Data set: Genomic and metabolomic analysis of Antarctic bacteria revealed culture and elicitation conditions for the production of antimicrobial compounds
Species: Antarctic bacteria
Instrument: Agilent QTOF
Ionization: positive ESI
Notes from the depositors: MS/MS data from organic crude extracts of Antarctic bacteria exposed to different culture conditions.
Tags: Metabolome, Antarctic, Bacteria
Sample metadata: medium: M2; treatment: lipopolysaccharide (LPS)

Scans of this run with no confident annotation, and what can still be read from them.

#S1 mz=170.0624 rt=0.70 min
50.0150;4
51.0228;17 = C4H3+
53.0374;10 = C4H5+
54.0325;23 = C3H4N+
57.9855;4
58.9942;3
66.0326;3
70.9934;100 = C3H3S+
72.9954;3
77.0350;4
78.0306;4
78.0423;11
79.0522;7
87.9030;10
92.0483;4
97.0139;11
98.0109;10
106.0630;5
115.0571;15 = C6H11S+
Assignment: Ion formula C8H12NOS+; adduct and structure open. This scan alone may not settle the call.

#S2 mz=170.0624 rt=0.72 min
51.0219;20 = C4H3+
52.0256;25
54.0353;60
58.9936;17 = C2H3S+
59.9885;7 = CH2NS+
65.0371;19 = C5H5+
68.9789;26 = C3HS+
70.9942;100 = C3H3S+
72.9942;18
77.0368;23 = C6H5+
78.0286;20
79.0386;29
85.0094;12 = C4H5S+
93.0562;11
94.0652;10 = C6H8N+
97.0059;17
101.0425;12 = C5H9S+
110.0042;25 = C5H4NS+
115.0473;23
Assignment: Best ion formula, uncertain: C8H12NOS+.
Ranked candidates for C8H11NOS [M+H]+: 0.21 ristianol, OCCSCc1ccncc1 | 0.79 something else

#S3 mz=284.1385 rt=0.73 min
51.0241;6 = C4H3+
53.0016;7 = C3HO+
54.0350;16 = C3H4N+
55.0357;6
55.0561;6
56.0507;7 = C3H6N+
65.0387;20 = C5H5+
66.0392;6
67.0433;15
68.0489;43 = C4H6N+
69.0567;11
72.9347;9
76.0256;12
77.0385;61 = C6H5+
78.0435;10
80.0550;6
81.0435;10 = C4H5N2+
82.0640;10 = C5H8N+
83.0610;17 = C4H7N2+
89.0422;5
91.0537;100 = C7H7+
92.0581;9
102.0320;7 = C7H4N+
103.0494;7 = C3H7N2O2+
104.0481;41 = C7H6N+
105.0331;6 = C7H5O+
105.0544;16
109.0750;25 = C6H9N2+
116.0583;5
118.0650;28 = C8H8N+
119.0724;7
120.0806;21 = C8H10N+
130.0627;16
132.0439;8 = C8H6NO+
133.0534;10
145.0703;5
Assignment: Ion C16H18N3O2+, likely [M+H]+ of C16H17N3O2; structure open.

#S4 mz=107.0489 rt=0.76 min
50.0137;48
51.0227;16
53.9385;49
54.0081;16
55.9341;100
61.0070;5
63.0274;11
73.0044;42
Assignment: Best ion formula, uncertain: C7H7O+. Much of the strong signal is not assigned to this ion.

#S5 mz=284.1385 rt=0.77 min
51.0134;9
54.0235;8
56.0373;3
56.0450;7
65.0255;10
66.0307;3
67.0266;14
68.0353;35
77.0236;56
78.0247;7
80.0322;9
82.0493;16
84.0268;3
91.0363;100
92.0423;10
95.0387;6
103.0308;9
104.0292;38
105.0134;13
105.0348;10
107.0376;4
109.0539;29
110.0568;4
117.0340;15 = C8H5O+
118.0418;27
120.0537;19 = C6H6N3+
121.0467;4
130.0383;10 = C7H4N3+
132.0199;11
133.0245;27
134.0285;4
143.0418;3
146.0295;8
163.9280;4
167.0287;6
Assignment: Ion C16H18N3O2+, likely [M+H]+ of C16H17N3O2; structure open. This scan alone may not settle the call.

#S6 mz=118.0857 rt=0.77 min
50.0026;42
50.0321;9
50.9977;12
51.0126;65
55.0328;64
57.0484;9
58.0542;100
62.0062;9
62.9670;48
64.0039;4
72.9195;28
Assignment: Best ion formula, uncertain: C5H12NO2+. Much of the strong signal is not assigned to this ion.

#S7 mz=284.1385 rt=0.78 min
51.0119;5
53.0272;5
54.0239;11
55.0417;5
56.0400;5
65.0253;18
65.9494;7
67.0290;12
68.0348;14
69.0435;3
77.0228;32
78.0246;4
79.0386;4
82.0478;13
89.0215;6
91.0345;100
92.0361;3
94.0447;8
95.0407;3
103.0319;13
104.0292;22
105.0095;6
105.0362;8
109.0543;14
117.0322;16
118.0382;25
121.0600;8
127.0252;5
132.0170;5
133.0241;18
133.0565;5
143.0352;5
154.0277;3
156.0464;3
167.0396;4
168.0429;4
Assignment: Ion formula C16H18N3O2+; adduct and structure open. This scan alone may not settle the call. Much of the strong signal is not assigned to this ion.

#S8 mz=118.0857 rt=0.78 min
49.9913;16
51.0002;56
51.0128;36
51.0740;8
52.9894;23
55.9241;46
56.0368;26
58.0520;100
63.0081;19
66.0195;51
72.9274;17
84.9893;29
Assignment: Best ion formula, uncertain: C5H12NO2+. Much of the strong signal is not assigned to this ion.

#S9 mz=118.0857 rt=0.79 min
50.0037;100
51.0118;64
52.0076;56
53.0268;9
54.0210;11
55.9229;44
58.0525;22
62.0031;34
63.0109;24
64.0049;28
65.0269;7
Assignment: Best ion formula, uncertain: C5H12NO2+.

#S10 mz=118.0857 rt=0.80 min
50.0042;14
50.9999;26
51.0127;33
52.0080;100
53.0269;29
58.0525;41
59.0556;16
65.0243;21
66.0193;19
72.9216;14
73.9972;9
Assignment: Best ion formula, uncertain: C5H12NO2+. This scan alone may not settle the call. Much of the strong signal is not assigned to this ion.

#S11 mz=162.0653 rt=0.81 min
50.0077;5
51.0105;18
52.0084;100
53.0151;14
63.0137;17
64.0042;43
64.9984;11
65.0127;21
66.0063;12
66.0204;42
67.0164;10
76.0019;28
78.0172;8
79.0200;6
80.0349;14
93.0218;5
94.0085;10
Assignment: Best ion formula, uncertain: C8H8N3O+. This scan alone may not settle the call. Much of the strong signal is not assigned to this ion.

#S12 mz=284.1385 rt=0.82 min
54.0241;13
55.0311;5
55.0451;23
56.0464;6
65.0271;33
67.0266;20
67.0396;13
68.0371;10
69.0314;8
77.0235;66
78.0222;15
79.0378;7
82.0495;9
91.0358;100
92.0437;17
93.0248;8
95.0305;6
95.0439;22
96.0474;6
103.0310;9
104.0305;16
105.0184;7
106.0520;8
107.0279;6
109.0567;23
117.0334;27 = C8H5O+
118.0404;34 = C6H4N3+
120.0559;22 = C6H6N3+
122.0384;7
129.0278;6
130.0025;11
130.0421;14
133.0232;26
154.0390;9
157.0621;8
207.0325;7
Assignment: Ion C16H18N3O2+, likely [M+H]+ of C16H17N3O2; structure open. This scan alone may not settle the call.

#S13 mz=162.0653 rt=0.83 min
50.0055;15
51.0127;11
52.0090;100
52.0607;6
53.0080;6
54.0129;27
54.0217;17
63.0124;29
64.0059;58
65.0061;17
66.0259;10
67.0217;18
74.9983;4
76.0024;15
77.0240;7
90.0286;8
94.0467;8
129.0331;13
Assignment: Ion formula C8H8N3O+; adduct and structure open. This scan alone may not settle the call. Much of the strong signal is not assigned to this ion.

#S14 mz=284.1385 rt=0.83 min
54.0222;16
55.0421;32
61.0179;12
65.0266;36
67.0278;17 = C3H3N2+
67.0449;18
68.0370;53
69.0201;15
77.0231;64
78.0195;9
78.0301;13
79.0274;11
80.0327;30
82.0483;10
91.0371;100
92.0419;11
94.0455;11
95.0399;29
96.0481;16
97.0548;17
104.0307;49
105.0347;9
108.0576;11
109.0535;49
110.0566;9
115.0339;11
118.0479;14
120.0611;9
123.0686;19
125.0033;8
130.0371;33
132.0156;23
133.0291;27 = C8H5O2+
134.0348;10
141.0214;8
182.0271;9
Assignment: Ion C16H18N3O2+, likely [M+H]+ of C16H17N3O2; structure open. This scan alone may not settle the call.

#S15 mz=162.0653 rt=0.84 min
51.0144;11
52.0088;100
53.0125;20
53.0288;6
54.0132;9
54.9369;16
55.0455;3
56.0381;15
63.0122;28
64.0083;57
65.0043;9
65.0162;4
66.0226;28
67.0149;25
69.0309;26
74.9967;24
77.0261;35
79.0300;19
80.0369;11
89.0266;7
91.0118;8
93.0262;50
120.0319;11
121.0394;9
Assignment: Ion formula C8H8N3O+; adduct and structure open. This scan alone may not settle the call. Much of the strong signal is not assigned to this ion.

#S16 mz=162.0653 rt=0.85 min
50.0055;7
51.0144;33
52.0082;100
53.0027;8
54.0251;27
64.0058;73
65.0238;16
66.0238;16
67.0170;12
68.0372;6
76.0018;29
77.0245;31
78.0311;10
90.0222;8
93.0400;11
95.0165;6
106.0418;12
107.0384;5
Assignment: Best ion formula, uncertain: C8H8N3O+. This scan alone may not settle the call. Much of the strong signal is not assigned to this ion.
